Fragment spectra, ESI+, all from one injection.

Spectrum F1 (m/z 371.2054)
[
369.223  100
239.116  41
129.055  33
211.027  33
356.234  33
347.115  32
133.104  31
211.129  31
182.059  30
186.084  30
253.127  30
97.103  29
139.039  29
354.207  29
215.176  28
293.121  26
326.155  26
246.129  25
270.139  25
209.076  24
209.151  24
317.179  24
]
Tentative composition C19H31O7+. A better scan would help confirm this. Much of the strong signal is not assigned to this ion. Observed at 175 s.

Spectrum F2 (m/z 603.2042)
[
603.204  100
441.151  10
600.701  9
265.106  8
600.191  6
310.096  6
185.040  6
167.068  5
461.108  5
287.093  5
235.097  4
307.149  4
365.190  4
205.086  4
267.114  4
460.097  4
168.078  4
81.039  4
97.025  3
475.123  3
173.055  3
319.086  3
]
Tentative composition C28H36NaO13+. Observed at 185 s.
Fragment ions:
  97.025 C3H6NaO2+
  167.068 C7H12NaO3+
  173.055 C9H10NaO2+
  287.093 C16H15O5+
  319.086 C9H19O12+
  441.151 C22H26NaO8+ (C6H10O5 lost)
  603.204 precursor

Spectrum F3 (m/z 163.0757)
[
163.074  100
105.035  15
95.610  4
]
The ion is C10H11O2+. A better scan would help confirm this. Observed at 356 s.
Chance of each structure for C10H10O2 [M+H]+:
  Allyl benzoate, C=CCOC(=O)c1ccccc1: 0.12
  Benzoylacetone, CC(=O)CC(=O)c1ccccc1: 0.08
  other: 0.80
Fragment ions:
  105.035 C7H5O+ (C3H6O lost)
  163.074 precursor

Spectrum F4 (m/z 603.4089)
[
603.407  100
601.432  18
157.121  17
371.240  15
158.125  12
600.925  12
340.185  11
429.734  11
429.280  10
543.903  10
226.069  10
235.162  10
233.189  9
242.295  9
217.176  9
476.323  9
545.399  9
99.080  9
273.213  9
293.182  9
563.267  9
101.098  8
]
The ion is C30H60NaO10+. Another ion of the same compound would help confirm this. Observed at 493 s.

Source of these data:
Study organism: Homo sapiens
Mass spectrometer: maXis
Material: shirt swab
Time: Week 8
Method: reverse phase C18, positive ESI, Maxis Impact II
Study: Lululemon clothes study
Tags: clothes, beauty
Repository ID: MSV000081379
